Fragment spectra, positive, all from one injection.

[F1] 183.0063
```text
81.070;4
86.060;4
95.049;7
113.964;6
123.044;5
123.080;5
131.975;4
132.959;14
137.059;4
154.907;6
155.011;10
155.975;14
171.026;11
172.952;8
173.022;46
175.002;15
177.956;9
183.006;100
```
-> Mass differences fit CO to 155.011. Retention 110 s.

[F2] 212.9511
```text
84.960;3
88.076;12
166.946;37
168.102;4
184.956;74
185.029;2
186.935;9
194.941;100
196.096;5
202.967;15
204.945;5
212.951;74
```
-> Likely inorganic or metal-containing ion. Estimated probability 0.80. Retention 112 s.

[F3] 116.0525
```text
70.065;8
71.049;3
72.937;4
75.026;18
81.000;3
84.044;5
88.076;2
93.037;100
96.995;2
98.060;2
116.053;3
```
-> Likely aluminium adduct ion: AlC3H9N2O+. Estimated probability 0.74. Retention 119 s.

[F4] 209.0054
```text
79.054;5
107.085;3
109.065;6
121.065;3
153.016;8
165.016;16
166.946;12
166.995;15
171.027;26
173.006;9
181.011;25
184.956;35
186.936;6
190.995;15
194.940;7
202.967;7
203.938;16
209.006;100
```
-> Ion formula probably C7H6NaO6+. This ion alone may not settle the call. Retention 122 s.

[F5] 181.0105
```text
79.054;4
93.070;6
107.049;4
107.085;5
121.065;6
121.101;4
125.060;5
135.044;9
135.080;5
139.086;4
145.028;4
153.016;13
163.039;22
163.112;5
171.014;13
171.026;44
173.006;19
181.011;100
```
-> Ion formula probably C6H6NaO5+. This ion alone may not settle the call. Retention 128 s.

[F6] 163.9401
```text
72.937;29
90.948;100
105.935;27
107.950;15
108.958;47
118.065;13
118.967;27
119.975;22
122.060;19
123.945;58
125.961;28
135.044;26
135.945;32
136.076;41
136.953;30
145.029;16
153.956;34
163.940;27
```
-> Likely inorganic or metal-containing ion. Estimated probability 0.80. Retention 129 s.

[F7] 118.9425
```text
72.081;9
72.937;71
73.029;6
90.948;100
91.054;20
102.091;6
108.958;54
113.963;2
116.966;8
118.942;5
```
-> Likely inorganic or metal-containing ion. Estimated probability 0.80. Retention 132 s.

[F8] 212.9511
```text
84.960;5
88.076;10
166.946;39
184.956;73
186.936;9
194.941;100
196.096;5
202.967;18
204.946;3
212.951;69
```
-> Likely inorganic or metal-containing ion. Estimated probability 0.80. Retention 135 s.

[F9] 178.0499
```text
88.022;7
90.948;20
91.054;10 = C7H7+ loss of C2HNO3
95.049;16 = C6H7O+ loss of C3HNO2
102.948;4
108.958;11
114.948;5
118.942;4
119.049;15 = C8H7O+ loss of CHNO2
122.060;13 = C7H8NO+ loss of C2O2
131.974;4
132.959;16
135.031;14 = C7H5NO2+•
136.954;10
150.055;100 = C8H8NO2+ loss of CO
150.091;5
160.039;4
178.050;53 = precursor
```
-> Likely formula C9H7NO3 ([M+H]+, ion C9H8NO3+). Estimated probability 0.81. Retention 173 s.

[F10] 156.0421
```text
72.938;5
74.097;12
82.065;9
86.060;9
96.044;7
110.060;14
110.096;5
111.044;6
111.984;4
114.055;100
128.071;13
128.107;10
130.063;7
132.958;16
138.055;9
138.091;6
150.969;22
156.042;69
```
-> By mass alone: 111.044 C6H7O2+. Retention 179 s.

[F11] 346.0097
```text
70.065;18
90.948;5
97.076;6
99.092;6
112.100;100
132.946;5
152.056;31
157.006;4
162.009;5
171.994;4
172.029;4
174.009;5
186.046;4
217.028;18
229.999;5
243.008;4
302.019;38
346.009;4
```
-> Mass differences fit CO2 to 302.019. By mass alone: 99.092 C5H11N2+, 97.076 C5H9N2+, 70.065 C4H8N+. Retention 208 s.

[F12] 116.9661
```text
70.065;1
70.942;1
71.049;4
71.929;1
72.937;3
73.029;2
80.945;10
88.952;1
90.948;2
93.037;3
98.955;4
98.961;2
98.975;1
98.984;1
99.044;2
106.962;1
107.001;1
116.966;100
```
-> Mass differences fit H2O to 98.955, 2 H2O to 80.945. Retention 240 s.

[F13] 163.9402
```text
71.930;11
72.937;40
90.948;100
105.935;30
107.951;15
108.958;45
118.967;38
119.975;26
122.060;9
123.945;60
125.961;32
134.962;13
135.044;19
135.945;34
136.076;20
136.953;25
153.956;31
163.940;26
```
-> Likely inorganic or metal-containing ion. Estimated probability 0.80. Retention 273 s.

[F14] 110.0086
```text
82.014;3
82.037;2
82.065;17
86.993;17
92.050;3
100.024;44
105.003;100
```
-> Likely magnesium adduct ion: MgC3H4NO2+. Estimated probability 0.96. Retention 304 s.

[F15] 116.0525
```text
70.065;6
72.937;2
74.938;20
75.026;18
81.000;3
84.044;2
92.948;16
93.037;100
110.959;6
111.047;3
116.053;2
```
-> Ion formula probably C5H10NS+. The call may need more than this one scan. Some main peaks are unassigned, so the spectrum may be mixed. Retention 315 s.

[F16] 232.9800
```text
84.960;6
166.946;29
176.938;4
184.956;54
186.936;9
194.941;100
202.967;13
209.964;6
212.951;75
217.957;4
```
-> Likely inorganic or metal-containing ion. Estimated probability 0.80. Retention 329 s.

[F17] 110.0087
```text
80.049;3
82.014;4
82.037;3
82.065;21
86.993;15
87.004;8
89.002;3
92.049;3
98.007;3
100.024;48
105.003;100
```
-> Likely magnesium adduct ion: MgC3H4NO2+. Estimated probability 0.96. Retention 361 s.

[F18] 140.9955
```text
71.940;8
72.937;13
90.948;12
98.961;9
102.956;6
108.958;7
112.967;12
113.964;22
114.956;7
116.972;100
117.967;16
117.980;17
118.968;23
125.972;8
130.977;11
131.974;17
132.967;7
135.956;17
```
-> Likely inorganic or metal-containing ion. Estimated probability 0.80. Retention 363 s.

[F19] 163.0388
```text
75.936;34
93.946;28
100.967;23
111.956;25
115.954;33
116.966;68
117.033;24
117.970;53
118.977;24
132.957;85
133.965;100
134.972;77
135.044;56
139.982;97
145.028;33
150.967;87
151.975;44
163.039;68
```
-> Ion formula probably C9H7O3+. Some main peaks are unassigned, so the spectrum may be mixed. Retention 364 s.

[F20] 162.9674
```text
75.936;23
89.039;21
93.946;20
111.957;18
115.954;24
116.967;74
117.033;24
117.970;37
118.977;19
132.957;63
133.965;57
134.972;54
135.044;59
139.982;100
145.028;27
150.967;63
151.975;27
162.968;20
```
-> Likely inorganic or metal-containing ion. Estimated probability 0.80. Retention 378 s.

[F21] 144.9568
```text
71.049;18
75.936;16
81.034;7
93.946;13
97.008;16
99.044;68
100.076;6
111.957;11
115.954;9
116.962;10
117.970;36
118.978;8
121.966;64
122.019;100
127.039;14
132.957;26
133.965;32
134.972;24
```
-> Mass differences fit CO to 116.962. Retention 384 s.

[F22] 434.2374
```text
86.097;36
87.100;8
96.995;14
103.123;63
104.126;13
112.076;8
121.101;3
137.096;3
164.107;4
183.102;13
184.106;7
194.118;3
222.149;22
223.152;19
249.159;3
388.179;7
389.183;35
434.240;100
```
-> By mass alone: 164.107 C10H14NO+, 137.096 C9H13O+, 112.076 C6H10NO+, 103.123 C5H15N2+, 86.097 C5H12N+. Retention 462 s.

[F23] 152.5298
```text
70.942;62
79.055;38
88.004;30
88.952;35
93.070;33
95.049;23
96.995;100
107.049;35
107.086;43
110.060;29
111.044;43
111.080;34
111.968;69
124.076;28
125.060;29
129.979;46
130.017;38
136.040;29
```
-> Not annotated. Retention 486 s.

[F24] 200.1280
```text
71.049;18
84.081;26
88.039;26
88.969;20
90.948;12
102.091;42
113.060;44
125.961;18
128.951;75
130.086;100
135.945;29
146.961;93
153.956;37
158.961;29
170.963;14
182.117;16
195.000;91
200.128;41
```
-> Ion formula C10H18NO3+; adduct and structure open. A better scan would help confirm this. Some main peaks are unassigned, so the spectrum may be mixed. Retention 499 s.

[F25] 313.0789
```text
86.096;3
116.986;4
127.001;6 = C3H4NaO4+ loss of C11H10N2O
134.998;4
161.012;3
177.831;3
181.074;14 = C10H10N2Na+ loss of C4H4O5
227.079;11 = C11H12N2NaO2+ loss of C3H2O3
248.990;3
267.002;4
269.090;100 = C13H14N2NaO3+ loss of CO2
313.079;40 = precursor
```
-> [M+Na]+ of C14H14N2O5; probably Malonyltryptophan, O=C(O)CC(=O)NC(Cc1c[nH]c2ccccc12)C(=O)O or a near isomer. Likely class: Carboxylic acids and derivatives. Estimated probability 0.78. Retention 507 s.
Ranked candidates for C14H14N2O5 [M+Na]+: 0.31 Malonyltryptophan, O=C(O)CC(=O)NC(Cc1c[nH]c2ccccc12)C(=O)O; 0.69 other

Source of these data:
Mass spectrometer: Q Exactive
Sample: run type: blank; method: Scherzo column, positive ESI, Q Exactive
Study: Tomato Endophyte Positive Mode
